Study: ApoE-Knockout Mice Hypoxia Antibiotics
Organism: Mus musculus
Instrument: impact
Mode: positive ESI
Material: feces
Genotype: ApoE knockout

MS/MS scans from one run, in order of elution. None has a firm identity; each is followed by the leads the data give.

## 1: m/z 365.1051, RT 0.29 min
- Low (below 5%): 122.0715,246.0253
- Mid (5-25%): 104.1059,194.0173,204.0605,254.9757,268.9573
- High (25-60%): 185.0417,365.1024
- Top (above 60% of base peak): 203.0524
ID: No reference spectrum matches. No confident formula. Precursor loses C6H10O5 to 203.0524, C6H12O6 to 185.0417.

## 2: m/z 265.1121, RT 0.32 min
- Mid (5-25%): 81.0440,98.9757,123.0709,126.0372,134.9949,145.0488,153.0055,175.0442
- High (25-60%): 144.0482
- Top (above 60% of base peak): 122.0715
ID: Best ion formula, uncertain: C12H17N4OS+. Class: Diazines. (p = 0.73).
Assigned peaks: m/z 144.0482 C6H10NOS+; m/z 126.0372 C6H8NS+; m/z 122.0715 C6H8N3+; m/z 81.0440 C4H5N2+

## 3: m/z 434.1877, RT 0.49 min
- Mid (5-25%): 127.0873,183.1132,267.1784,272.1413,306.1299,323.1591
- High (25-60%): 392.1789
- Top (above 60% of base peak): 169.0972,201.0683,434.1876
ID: Ion C17H32N5O4S2+, likely [M+H]+ of C17H31N5O4S2; structure open. A better scan would help confirm this. (p = 0.80).
Assigned peaks: m/z 434.1876 C17H32N5O4S2+ (precursor); m/z 306.1299 C12H24N3O2S2+; m/z 272.1413 C12H22N3O2S+; m/z 201.0683 C8H13N2O2S+; m/z 183.1132 C9H15N2O2+; m/z 169.0972 C8H13N2O2+

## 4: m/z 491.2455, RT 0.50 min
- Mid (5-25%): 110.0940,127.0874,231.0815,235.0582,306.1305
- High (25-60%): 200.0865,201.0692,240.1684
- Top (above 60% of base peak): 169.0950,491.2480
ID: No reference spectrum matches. No confident formula.

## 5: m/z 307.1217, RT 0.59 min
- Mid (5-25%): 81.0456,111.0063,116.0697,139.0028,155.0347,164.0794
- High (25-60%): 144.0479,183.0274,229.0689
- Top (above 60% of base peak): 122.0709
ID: Ion formula C14H19N4O2S+; adduct and structure open. Class: Diazines. (p = 0.91).
Assigned peaks: m/z 144.0479 C6H10NOS+; m/z 122.0709 C6H8N3+; m/z 116.0697 C5H10NO2+
Structure candidates for C14H19N4O2S [M]+, most likely first: CC(=O)OCCc1sc[n+](Cc2cnc(C)nc2N)c1C: 30%; CC(=O)Nc1ccc(C[n+]2csc(CCO)c2C)c(N)n1: 7%; Cc1ncc(C[n+]2csc(CCOCC=O)c2C)c(N)n1: 5%; other: 58%

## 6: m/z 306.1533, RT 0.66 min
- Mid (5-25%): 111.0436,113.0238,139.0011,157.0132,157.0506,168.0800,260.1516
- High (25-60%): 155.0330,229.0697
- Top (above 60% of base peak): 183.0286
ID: Best ion formula, uncertain: C13H24NO7+. A better scan would help confirm this.

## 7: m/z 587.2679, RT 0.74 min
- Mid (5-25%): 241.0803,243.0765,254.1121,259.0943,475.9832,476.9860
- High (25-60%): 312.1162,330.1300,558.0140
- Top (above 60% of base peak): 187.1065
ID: Ion C24H39N6O11+, likely [M+H]+ of C24H38N6O11; structure open. A better scan would help confirm this. (p = 0.76).
Assigned peaks: m/z 254.1121 C11H16N3O4+; m/z 243.0765 C13H11N2O3+; m/z 241.0803 C8H11N5O4+•; m/z 187.1065 C8H15N2O3+
Structure candidates for C24H38N6O11 [M+H]+, most likely first: CC(NC(=O)C1CCCN1C(=O)C(C)NC(=O)C(C)NC(=O)C(CCC(=O)O)NC(=O)C(N)CCC(=O)O)C(=O)O (in silico): 14%; other: 86%

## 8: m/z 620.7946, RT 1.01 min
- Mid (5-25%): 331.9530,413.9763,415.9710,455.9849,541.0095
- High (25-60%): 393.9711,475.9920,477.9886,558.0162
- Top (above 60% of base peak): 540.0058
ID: Likely inorganic or metal-containing ion. (p = 0.80)

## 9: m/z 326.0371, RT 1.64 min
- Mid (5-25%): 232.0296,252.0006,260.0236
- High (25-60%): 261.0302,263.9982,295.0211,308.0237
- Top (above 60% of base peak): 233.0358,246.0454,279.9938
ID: [M+H]+ of C11H11N5O3S2, probably Urothion, CSc1c(C(O)CO)sc2nc3nc(N)[nH]c(=O)c3nc12.

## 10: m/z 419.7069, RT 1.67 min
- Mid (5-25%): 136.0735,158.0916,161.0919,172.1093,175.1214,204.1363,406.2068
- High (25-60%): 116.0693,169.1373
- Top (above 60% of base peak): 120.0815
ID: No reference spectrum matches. No confident formula. Low-mass fragments fit 161.0919 C6H13N2O3+, 158.0916 C6H12N3O2+.

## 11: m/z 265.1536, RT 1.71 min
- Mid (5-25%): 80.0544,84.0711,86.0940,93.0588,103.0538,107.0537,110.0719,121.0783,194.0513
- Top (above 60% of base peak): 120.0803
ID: Ion C14H21N2O3+, likely [M+H]+ of C14H20N2O3; structure open. Class: Carboxylic acids and derivatives. (p = 0.82).
Assigned peaks: m/z 120.0803 C8H10N+; m/z 103.0538 C8H7+

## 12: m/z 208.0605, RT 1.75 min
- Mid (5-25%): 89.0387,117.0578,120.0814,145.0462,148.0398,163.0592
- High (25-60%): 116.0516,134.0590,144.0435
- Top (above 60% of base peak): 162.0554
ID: Ion formula C10H10NO4+; adduct and structure open. A better scan would help confirm this. (p = 0.98).
Assigned peaks: m/z 162.0554 C9H8NO2+ (loss of CH2O2); m/z 148.0398 C8H6NO2+ (loss of C2H4O2); m/z 144.0435 C9H6NO+ (loss of CH2O2 + H2O); m/z 134.0590 C8H8NO+ (loss of C2H2O3); m/z 120.0814 C8H10N+ (loss of C2O4); m/z 89.0387 C7H5+
Structure candidates for C10H9NO4 [M+H]+, most likely first: JS-1, O=C(O)C1Cc2cc(O)c(O)cc2C=N1: 7%; 2-methyl-5,6-dioxo-1,3-dihydroindole-2-carboxylic acid, CC1(C(=O)O)CC2=CC(=O)C(=O)C=C2N1: 3%; other: 90%

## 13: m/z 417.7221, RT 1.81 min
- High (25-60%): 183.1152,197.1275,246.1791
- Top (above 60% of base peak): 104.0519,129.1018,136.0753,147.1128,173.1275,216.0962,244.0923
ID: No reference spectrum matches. No confident formula. Low-mass fragments fit 147.1128 C6H15N2O2+, 136.0753 C8H10NO+, 129.1018 C6H13N2O+.

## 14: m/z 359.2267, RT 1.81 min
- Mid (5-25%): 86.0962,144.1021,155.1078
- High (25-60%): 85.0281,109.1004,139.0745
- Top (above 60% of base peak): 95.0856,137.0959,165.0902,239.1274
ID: Best ion formula, uncertain: C16H31N4O5+. A better scan would help confirm this. (p = 0.75).
Assigned peaks: m/z 239.1274 C13H19O4+; m/z 165.0902 C10H13O2+; m/z 144.1021 C7H14NO2+; m/z 139.0745 C8H11O2+; m/z 137.0959 C9H13O+; m/z 109.1004 C8H13+; m/z 95.0856 C7H11+; m/z 86.0962 C5H12N+; m/z 85.0281 C4H5O2+
Structure candidates for C16H30N4O5 [M+H]+, most likely first: Ile-Gln-Val, CCC(C)C(N)C(=O)NC(CCC(N)=O)C(=O)NC(C(=O)O)C(C)C: 4%; Val-Gln-Ile, CCC(C)C(NC(=O)C(CCC(N)=O)NC(=O)C(N)C(C)C)C(=O)O: 3%; Leu-Gln-Val, CC(C)CC(N)C(=O)NC(CCC(N)=O)C(=O)NC(C(=O)O)C(C)C: 3%; other: 90%

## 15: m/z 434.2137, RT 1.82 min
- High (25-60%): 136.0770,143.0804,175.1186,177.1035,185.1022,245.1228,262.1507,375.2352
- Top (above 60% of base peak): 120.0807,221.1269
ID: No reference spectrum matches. No confident formula. Low-mass fragments fit 120.0807 C8H10N+.
